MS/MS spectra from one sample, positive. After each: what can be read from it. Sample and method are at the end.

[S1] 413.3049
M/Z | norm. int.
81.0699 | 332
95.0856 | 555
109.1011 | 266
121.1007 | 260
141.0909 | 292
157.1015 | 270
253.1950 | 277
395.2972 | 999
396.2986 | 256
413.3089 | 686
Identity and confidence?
By mass alone: 157.1015 C12H13+, 141.0909 C8H13O2+, 121.1007 C9H13+, 109.1011 C8H13+, 95.0856 C7H11+, 81.0699 C6H9+. Elutes at 4.2 min.

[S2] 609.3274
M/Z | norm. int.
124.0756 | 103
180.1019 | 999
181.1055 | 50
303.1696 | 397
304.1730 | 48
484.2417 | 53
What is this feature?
Likely formula C33H44N4O7 ([M+H]+, ion C33H45N4O7+). Class: Tetrapyrroles and derivatives. Elutes at 4.2 min.
Ranked candidates for C33H44N4O7 [M+H]+: CCC1=C(C)C(Cc2[nH]c(Cc3[nH]c(CC4NC(=O)C(C)=C4CCO)c(C)c3CCC(=O)O)c(CCC(=O)O)c2C)NC1=O (0.30); CC=C1C(=O)NC(Cc2[nH]c(Cc3[nH]c(=CC4NC(=O)C(C)C4CC)c(=CO)c3CCC(=O)O)c(CCC(=O)O)c2C)C1C (0.04); CCC1C(=O)NC(Cc2[nH]c(Cc3[nH]c(C=C4NC(=O)C(C)C4CC)c(C)c3CCC(=O)O)c(CCC(=O)O)c2C)C1=CO (0.04); not listed (0.62)
Peak formulas, by exact mass: 124.0756 = C7H10NO+; 180.1019 = C10H14NO2+; 303.1696 = C17H23N2O3+; 484.2417 = C26H34N3O6+

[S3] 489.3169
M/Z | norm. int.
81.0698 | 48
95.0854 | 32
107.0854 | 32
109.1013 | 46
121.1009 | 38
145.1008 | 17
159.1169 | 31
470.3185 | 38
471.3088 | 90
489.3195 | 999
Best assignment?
Ranked ion formulas (unconfirmed): C24H45N2O8+ 0.80. If right, neutral C24H44N2O8, [M+H]+. Under C24H45N2O8+: fragment formulas: 471.3088 C24H43N2O7+, 159.1169 C12H15+, 145.1008 C11H13+, 121.1009 C9H13+, 109.1013 C8H13+, 107.0854 C8H11+, 95.0854 C7H11+, 81.0698 C6H9+. Elutes at 4.2 min.

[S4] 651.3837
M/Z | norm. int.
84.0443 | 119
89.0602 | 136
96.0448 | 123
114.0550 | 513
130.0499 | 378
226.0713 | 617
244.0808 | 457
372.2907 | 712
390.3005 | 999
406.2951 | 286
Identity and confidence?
By mass alone: 130.0499 C5H8NO3+, 114.0550 C5H8NO2+, 96.0448 C5H6NO+, 89.0602 C4H9O2+, 84.0443 C4H6NO+. Ranked ion formulas (unconfirmed): C34H55N2O10+ 0.14. Elutes at 4.2 min.

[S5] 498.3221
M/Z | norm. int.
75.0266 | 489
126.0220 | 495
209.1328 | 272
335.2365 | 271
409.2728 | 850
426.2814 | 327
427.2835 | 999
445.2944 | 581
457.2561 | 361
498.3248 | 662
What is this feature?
Likely formula C27H47NO5S ([M+H]+, ion C27H48NO5S+). This scan alone may not settle the call. Elutes at 4.2 min.
Ranked candidates for C27H47NO5S [M+H]+: CC(CCC(=O)NCCS(C)=O)C1CCC2C3C(O)CC4CC(O)CCC4(C)C3CC(O)C12C (0.15); CC(CCC(=O)NCCS(C)=O)C1CCC2C3C(O)C(O)C4CC(O)CCC4(C)C3CCC12C (in silico) (0.09); not listed (0.76)
Peak formulas, by exact mass: 75.0266 = C3H7S+; 126.0220 = C2H8NO3S+; 209.1328 = C16H17+; 335.2365 = C24H31O+; 426.2814 = C27H40NOS+ (H8O4 lost); 498.3248 = C27H48NO5S+ (precursor)

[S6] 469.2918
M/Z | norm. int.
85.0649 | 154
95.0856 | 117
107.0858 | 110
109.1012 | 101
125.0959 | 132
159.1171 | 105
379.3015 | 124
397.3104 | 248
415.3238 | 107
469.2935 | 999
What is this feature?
Likely formula C27H42O5 ([M+Na]+, ion C27H42NaO5+). This scan alone may not settle the call. Elutes at 4.2 min.
Peak formulas, by exact mass: 85.0649 = C5H9O+; 95.0856 = C7H11+; 107.0858 = C8H11+; 109.1012 = C8H13+; 125.0959 = C8H13O+; 159.1171 = C12H15+; 469.2935 = C27H42NaO5+ (precursor)

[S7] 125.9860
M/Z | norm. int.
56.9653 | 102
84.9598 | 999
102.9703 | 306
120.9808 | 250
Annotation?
Probably not a sample metabolite as such: calcium adduct ion, CaC3H4NO2+. Elutes at 4.2 min.

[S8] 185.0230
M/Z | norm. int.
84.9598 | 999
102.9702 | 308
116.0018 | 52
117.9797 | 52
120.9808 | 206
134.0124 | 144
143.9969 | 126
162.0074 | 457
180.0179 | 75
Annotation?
Probably not a sample metabolite as such: calcium adduct ion, CaC5H9N2O3+. Elutes at 4.2 min.

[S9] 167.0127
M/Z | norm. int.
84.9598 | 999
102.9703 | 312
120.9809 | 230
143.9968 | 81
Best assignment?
Likely inorganic or metal-containing ion. Elutes at 4.3 min.

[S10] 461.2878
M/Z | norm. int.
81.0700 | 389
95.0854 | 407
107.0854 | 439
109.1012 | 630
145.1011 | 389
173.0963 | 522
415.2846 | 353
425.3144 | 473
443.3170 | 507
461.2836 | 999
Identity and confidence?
By mass alone: 145.1011 C11H13+, 109.1012 C8H13+, 107.0854 C8H11+, 95.0854 C7H11+, 81.0700 C6H9+. Elutes at 4.3 min.

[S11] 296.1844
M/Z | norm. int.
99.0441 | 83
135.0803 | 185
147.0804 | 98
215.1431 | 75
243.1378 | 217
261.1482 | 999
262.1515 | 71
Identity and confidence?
Ion formula probably C16H26NO4+. Elutes at 4.3 min.
Peak formulas, by exact mass: 99.0441 = C5H7O2+; 135.0803 = C9H11O+; 147.0804 = C10H11O+; 215.1431 = C15H19O+ (CH7NO3 lost); 243.1378 = C16H19O2+ (2 H2O + NH3 lost); 261.1482 = C16H21O3+ (H2O + NH3 lost)

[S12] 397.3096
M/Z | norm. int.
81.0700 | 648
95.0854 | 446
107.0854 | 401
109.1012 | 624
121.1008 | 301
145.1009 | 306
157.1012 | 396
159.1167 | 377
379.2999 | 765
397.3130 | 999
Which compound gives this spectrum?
Mass differences fit H2O to 379.2999. By mass alone: 159.1167 C12H15+, 157.1012 C12H13+, 145.1009 C11H13+, 121.1008 C9H13+, 109.1012 C8H13+, 107.0854 C8H11+, 95.0854 C7H11+, 81.0700 C6H9+. Elutes at 4.3 min.

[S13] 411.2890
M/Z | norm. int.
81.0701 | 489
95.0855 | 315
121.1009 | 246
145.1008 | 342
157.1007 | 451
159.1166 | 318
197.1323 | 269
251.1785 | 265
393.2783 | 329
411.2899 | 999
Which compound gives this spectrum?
Mass differences fit H2O to 393.2783. By mass alone: 159.1166 C12H15+, 157.1007 C12H13+, 145.1008 C11H13+, 121.1009 C9H13+, 95.0855 C7H11+, 81.0701 C6H9+. Elutes at 4.3 min.

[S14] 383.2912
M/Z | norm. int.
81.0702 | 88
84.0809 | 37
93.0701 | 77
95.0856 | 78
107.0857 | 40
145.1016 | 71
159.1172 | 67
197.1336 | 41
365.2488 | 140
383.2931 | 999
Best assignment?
By mass alone: 159.1172 C12H15+, 145.1016 C11H13+, 107.0857 C8H11+, 95.0856 C7H11+, 93.0701 C7H9+, 84.0809 C5H10N+, 81.0702 C6H9+. Elutes at 4.4 min.

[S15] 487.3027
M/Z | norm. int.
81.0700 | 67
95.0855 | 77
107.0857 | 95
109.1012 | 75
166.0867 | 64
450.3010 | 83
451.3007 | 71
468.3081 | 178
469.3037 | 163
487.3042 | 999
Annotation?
Ion formula probably C27H44NaO6+. Elutes at 4.4 min.
Peak formulas, by exact mass: 81.0700 = C6H9+; 95.0855 = C7H11+; 107.0857 = C8H11+; 109.1012 = C8H13+; 487.3042 = C27H44NaO6+ (precursor)

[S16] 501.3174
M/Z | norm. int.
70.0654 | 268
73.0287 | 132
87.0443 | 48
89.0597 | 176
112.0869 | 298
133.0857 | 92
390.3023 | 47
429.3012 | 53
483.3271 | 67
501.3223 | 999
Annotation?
By mass alone: 112.0869 C5H10N3+, 89.0597 C4H9O2+, 87.0443 C4H7O2+, 73.0287 C3H5O2+, 70.0654 C4H8N+. Elutes at 4.4 min.

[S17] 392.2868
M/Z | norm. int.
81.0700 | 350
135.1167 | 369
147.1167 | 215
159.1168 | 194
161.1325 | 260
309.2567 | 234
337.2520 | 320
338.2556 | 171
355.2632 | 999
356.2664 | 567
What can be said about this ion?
Likely formula C24H38O4 ([M+H]+, ion C24H39O4+). Class: Steroids and steroid derivatives. What was isolated is the M+1 isotope of that ion. Elutes at 4.4 min.

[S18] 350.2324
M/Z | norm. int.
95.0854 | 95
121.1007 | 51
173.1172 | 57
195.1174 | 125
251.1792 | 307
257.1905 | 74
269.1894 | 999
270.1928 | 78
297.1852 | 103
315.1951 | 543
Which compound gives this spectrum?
Tentatively CC(C)(O)c1ccc2c(c1)C(O)CC1C(C)(C(=O)O)CCCC21C or a related isomer (C20H28O4, [M+NH4]+). Elutes at 4.4 min.
Ranked candidates for C20H28O4 [M+NH4]+: CC(C)(O)c1ccc2c(c1)C(O)CC1C(C)(C(=O)O)CCCC21C (0.27); CC(CO)c1ccc2c(c1)C(O)CC1C(C)(C(=O)O)CCCC21C (0.12); 1beta,7beta-Dihydroxydehydroabietic acid, CC(C)c1ccc2c(c1)C(O)CC1C(C)(C(=O)O)CCC(O)C21C (0.05); CC(C)(O)c1ccc2c(c1)CCC1C(C)(C(=O)O)CCC(O)C21C (0.03); CC(O)(CO)c1ccc2c(c1)CCC1C(C)(C(=O)O)CCCC21C (0.03); not listed (0.50)
Peak formulas, by exact mass: 95.0854 = C7H11+; 121.1007 = C9H13+; 173.1172 = C9H17O3+; 251.1792 = C19H23+ (CH9NO4 lost); 257.1905 = C18H25O+ (C2H7NO3 lost); 269.1894 = C19H25O+ (CH7NO3 lost); 297.1852 = C20H25O2+ (2 H2O + NH3 lost); 315.1951 = C20H27O3+ (H2O + NH3 lost)

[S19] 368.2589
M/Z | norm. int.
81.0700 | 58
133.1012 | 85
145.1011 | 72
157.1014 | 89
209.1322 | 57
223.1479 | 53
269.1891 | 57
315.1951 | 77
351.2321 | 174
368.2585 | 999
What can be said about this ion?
Ion formula probably C24H34NO2+. Elutes at 4.4 min.
Peak formulas, by exact mass: 81.0700 = C6H9+; 133.1012 = C10H13+; 145.1011 = C11H13+; 157.1014 = C12H13+; 209.1322 = C16H17+; 223.1479 = C17H19+; 269.1891 = C19H25O+ (C5H9NO lost); 351.2321 = C24H31O2+ (NH3 lost); 368.2585 = C24H34NO2+ (precursor)

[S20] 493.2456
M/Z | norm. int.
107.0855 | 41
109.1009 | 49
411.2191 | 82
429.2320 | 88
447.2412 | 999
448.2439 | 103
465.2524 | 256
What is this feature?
Mass differences fit CO to 465.2524, CH2O2 to 447.2412. Ranked ion formulas (unconfirmed): C32H33N2O3+ 0.12. Elutes at 4.4 min.

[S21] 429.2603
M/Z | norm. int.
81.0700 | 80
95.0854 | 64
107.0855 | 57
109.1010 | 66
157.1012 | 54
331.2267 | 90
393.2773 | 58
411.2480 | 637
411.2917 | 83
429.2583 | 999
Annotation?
By mass alone: 157.1012 C12H13+, 109.1010 C8H13+, 107.0855 C8H11+, 95.0854 C7H11+, 81.0700 C6H9+. Ranked ion formulas (unconfirmed): C21H37N2O7+ 0.30. Elutes at 4.4 min.

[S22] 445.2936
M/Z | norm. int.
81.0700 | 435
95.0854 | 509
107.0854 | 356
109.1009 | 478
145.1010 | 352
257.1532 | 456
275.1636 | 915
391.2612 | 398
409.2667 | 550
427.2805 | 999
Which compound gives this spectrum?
Ion formula C27H41O5+; adduct and structure open. Elutes at 4.5 min.
Peak formulas, by exact mass: 81.0700 = C6H9+; 95.0854 = C7H11+; 107.0854 = C8H11+; 109.1009 = C8H13+; 145.1010 = C11H13+; 257.1532 = C17H21O2+; 275.1636 = C17H23O3+; 391.2612 = C27H35O2+ (3 H2O lost)

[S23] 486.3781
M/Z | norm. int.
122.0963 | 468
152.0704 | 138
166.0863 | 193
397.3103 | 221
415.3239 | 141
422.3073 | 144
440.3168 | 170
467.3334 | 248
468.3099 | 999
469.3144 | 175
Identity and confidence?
Ion formula C27H52NO6+; adduct and structure open. This scan alone may not settle the call. Elutes at 4.5 min.

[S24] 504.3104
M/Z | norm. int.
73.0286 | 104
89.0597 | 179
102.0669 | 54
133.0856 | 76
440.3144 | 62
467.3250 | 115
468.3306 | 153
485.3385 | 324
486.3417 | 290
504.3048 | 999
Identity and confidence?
By mass alone: 89.0597 C4H9O2+, 73.0286 C3H5O2+. Elutes at 4.5 min.

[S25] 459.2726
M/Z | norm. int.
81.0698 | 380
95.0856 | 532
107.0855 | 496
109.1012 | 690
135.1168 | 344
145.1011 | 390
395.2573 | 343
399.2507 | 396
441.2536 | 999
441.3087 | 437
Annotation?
Mass differences fit C2H4O2 to 399.2507, CH2O2 + H2O to 395.2573. By mass alone: 145.1011 C11H13+, 135.1168 C10H15+, 109.1012 C8H13+, 107.0855 C8H11+, 95.0856 C7H11+, 81.0698 C6H9+. Elutes at 4.5 min.

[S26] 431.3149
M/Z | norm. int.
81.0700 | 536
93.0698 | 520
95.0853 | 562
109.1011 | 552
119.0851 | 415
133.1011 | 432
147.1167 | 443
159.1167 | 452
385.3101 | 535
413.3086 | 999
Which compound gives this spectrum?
Ion formula C27H43O4+; adduct and structure open. Elutes at 4.5 min.
Peak formulas, by exact mass: 81.0700 = C6H9+; 93.0698 = C7H9+; 95.0853 = C7H11+; 109.1011 = C8H13+; 119.0851 = C9H11+; 133.1011 = C10H13+; 147.1167 = C11H15+; 159.1167 = C12H15+; 385.3101 = C26H41O2+ (CH2O2 lost)

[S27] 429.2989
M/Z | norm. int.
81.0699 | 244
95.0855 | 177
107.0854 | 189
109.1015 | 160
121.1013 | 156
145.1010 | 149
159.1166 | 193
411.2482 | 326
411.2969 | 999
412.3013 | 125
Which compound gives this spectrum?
Ion formula C27H41O4+; adduct and structure open. Elutes at 4.5 min.
Peak formulas, by exact mass: 81.0699 = C6H9+; 95.0855 = C7H11+; 107.0854 = C8H11+; 109.1015 = C8H13+; 121.1013 = C9H13+; 145.1010 = C11H13+; 159.1166 = C12H15+

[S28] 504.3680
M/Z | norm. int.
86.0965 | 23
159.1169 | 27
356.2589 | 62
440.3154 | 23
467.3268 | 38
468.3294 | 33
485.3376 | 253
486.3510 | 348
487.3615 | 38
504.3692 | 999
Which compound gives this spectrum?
By mass alone: 159.1169 C12H15+, 86.0965 C5H12N+. Elutes at 4.5 min.

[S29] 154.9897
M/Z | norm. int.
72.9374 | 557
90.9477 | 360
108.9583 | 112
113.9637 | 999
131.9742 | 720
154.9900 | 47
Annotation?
Likely inorganic or metal-containing ion. Elutes at 4.7 min.

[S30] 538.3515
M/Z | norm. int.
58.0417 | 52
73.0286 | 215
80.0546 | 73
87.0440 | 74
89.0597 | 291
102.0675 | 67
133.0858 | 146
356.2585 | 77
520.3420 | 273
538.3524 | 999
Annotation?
Ion formula probably C33H48NO5+. Another ion of the same compound would help confirm this. Elutes at 4.7 min.
Peak formulas, by exact mass: 73.0286 = C3H5O2+; 87.0440 = C4H7O2+; 356.2585 = C23H34NO2+; 520.3420 = C33H46NO4+ (H2O lost); 538.3524 = C33H48NO5+ (precursor)

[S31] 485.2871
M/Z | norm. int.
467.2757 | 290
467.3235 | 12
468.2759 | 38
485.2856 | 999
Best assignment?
Ion formula probably C27H42NaO6+. Class: Steroids and steroid derivatives. Elutes at 4.7 min.
Ranked candidates for C27H42O6 [M+Na]+: shidasterone, CC1(C)CCC(C(C)(O)C2CCC3(O)C4=CC(=O)C5CC(O)C(O)CC5(C)C4CCC23C)O1 (0.35); Podecdysone B, CC(C)(O)CCC(O)C(C)(O)C1CC=C2C3=C(CCC21C)C1(C)CC(O)C(O)CC1C(=O)C3 (0.08); CC(C)(O)CCC(O)C(C)(O)C1CCC2(C)C1=CCC1C2=CC(=O)C2CC(O)C(O)CC21C (0.04); 3-dehydroecdysone, CC(C(O)CCC(C)(C)O)C1CCC2(O)C3=CC(=O)C4CC(=O)C(O)CC4(C)C3CCC12C (0.03); not listed (0.50)
Peak formulas, by exact mass: 467.2757 = C27H40NaO5+ (H2O lost); 485.2856 = C27H42NaO6+ (precursor)

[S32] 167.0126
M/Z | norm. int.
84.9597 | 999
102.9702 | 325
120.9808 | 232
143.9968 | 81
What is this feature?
Likely inorganic or metal-containing ion. Elutes at 4.8 min.

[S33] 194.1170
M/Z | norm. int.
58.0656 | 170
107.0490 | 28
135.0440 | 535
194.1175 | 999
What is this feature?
Tentatively (4-carboxyphenyl)methyl-trimethylazanium, C[N+](C)(C)Cc1ccc(C(=O)O)cc1 (C11H16NO2, [M]+). Elutes at 4.8 min.
Ranked candidates for C11H16NO2 [M]+: (4-carboxyphenyl)methyl-trimethylazanium, C[N+](C)(C)Cc1ccc(C(=O)O)cc1 (0.58); (3-carboxyphenyl)methyl-trimethylazanium, C[N+](C)(C)Cc1cccc(C(=O)O)c1 (0.06); not listed (0.36)
Peak formulas, by exact mass: 58.0656 = C3H8N+; 107.0490 = C7H7O+ (C4H9NO lost); 135.0440 = C8H7O2+ (C3H9N lost); 194.1175 = C11H16NO2+ (precursor)

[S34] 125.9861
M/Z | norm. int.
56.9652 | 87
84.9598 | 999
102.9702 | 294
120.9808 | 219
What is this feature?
Probably not a sample metabolite as such: calcium adduct ion, CaC3H4NO2+. Elutes at 4.8 min.

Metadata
Organism or sample type: Rattus norvegicus
Acquired on: maXis
Study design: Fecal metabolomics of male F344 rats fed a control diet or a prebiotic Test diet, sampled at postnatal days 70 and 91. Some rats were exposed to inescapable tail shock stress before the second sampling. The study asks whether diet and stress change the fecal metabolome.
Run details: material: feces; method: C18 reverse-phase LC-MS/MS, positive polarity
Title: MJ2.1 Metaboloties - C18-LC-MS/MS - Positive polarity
